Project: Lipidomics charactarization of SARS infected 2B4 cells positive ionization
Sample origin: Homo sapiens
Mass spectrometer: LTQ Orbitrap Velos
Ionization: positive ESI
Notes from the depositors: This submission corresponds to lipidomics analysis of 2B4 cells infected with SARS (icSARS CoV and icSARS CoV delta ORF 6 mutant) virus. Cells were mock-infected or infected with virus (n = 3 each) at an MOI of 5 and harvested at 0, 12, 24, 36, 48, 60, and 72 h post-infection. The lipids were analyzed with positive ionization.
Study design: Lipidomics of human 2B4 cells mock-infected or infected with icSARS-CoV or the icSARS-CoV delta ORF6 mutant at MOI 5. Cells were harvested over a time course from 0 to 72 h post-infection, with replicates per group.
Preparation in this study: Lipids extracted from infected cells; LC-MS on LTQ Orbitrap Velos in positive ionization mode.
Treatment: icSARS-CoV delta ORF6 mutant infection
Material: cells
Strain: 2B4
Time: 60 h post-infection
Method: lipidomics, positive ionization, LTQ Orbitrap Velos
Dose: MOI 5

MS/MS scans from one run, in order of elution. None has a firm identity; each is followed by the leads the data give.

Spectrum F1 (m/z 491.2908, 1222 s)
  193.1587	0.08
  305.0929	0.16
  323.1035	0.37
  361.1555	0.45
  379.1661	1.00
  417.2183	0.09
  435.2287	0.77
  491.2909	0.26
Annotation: Likely formula C28H43O5P ([M+H]+, ion C28H44O5P+). (p = 0.85).
Peak formulas, by exact mass: 491.2909 precursor; 435.2287 C24H36O5P+; 417.2183 C24H34O4P+; 379.1661 C20H28O5P+; 361.1555 C20H26O4P+; 323.1035 C16H20O5P+; 305.0929 C16H18O4P+; 193.1587 C13H21O+

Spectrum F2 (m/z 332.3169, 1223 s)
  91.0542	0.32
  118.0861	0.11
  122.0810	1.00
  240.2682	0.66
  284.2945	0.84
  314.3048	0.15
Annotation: Candidate ion formulas, none certain: C19H42NO3+ 0.79. If right, neutral C19H41NO3, [M+H]+. Assuming C19H42NO3+: fragments: 314.3048 C19H40NO2+, 284.2945 C18H38NO+, 240.2682 C16H34N+, 122.0810 C4H12NO3+, 118.0861 C5H12NO2+, 91.0542 C7H7+. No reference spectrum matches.

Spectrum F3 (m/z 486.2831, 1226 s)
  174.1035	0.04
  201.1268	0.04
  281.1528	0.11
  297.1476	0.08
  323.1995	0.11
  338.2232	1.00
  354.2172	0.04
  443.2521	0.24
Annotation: Ion formula probably C28H40NO6+. This scan alone may not settle the call. (p = 0.64).
Peak formulas, by exact mass: 338.2232 C23H30O2+•; 323.1995 C22H27O2+; 297.1476 C19H21O3+; 281.1528 C19H21O2+; 201.1268 C14H17O+

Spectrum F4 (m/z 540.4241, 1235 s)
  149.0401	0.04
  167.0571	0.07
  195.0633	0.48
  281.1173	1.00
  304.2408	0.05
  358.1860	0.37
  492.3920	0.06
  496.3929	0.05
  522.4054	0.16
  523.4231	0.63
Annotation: Ion formula probably C31H58NO6+. This scan alone may not settle the call.

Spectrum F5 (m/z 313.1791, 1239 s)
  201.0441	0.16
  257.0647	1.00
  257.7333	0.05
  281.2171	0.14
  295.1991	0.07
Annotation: Ion formula probably C20H25O3+. This scan alone may not settle the call. Some main peaks are unassigned, so the spectrum may be mixed.

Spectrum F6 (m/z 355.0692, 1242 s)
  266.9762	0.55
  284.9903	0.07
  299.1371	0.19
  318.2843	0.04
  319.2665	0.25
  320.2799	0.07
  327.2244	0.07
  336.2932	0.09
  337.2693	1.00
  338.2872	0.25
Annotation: Likely siloxane background ion. This scan alone may not settle the call. (p = 0.93)

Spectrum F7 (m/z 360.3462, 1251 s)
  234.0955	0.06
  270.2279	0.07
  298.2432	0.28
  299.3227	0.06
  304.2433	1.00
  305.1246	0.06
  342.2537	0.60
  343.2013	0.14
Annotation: Ion formula probably C21H46NO3+. Some main peaks are unassigned, so the spectrum may be mixed.

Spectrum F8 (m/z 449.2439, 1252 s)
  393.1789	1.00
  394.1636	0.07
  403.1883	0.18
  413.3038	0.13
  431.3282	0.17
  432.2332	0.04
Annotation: Candidate ion formulas, none certain: C27H33N2O4+ 0.10. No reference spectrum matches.

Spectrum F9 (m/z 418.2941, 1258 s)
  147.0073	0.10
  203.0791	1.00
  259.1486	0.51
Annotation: The ion is C25H40NO4+. This scan alone may not settle the call. Some main peaks are unassigned, so the spectrum may be mixed.

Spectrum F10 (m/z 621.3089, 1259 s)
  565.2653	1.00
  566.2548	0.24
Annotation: Candidate ion formulas, none certain: C29H49O14+ 0.34. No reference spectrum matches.

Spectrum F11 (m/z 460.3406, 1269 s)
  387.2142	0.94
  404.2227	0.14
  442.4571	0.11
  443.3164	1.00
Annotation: Ion formula probably C28H46NO4+. Some main peaks are unassigned, so the spectrum may be mixed.

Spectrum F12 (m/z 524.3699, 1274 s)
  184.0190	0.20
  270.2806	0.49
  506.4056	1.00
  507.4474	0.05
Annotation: The ion is C26H55NO7P+. This scan alone may not settle the call. Some main peaks are unassigned, so the spectrum may be mixed.

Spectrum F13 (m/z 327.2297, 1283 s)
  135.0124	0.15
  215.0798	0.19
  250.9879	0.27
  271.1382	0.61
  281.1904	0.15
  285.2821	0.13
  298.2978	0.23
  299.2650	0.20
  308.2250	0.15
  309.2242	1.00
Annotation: Ion formula probably C22H31O2+. This scan alone may not settle the call. Some main peaks are unassigned, so the spectrum may be mixed.

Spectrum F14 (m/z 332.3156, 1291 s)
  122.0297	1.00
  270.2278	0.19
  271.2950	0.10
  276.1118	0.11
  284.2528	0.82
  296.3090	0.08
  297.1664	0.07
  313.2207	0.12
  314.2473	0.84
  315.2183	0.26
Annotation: Ion formula probably C19H42NO3+. This scan alone may not settle the call. Some main peaks are unassigned, so the spectrum may be mixed.

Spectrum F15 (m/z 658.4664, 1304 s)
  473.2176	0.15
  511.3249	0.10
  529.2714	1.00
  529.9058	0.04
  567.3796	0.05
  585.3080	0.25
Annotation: The ion is C39H64NO7+. This scan alone may not settle the call. Some main peaks are unassigned, so the spectrum may be mixed.
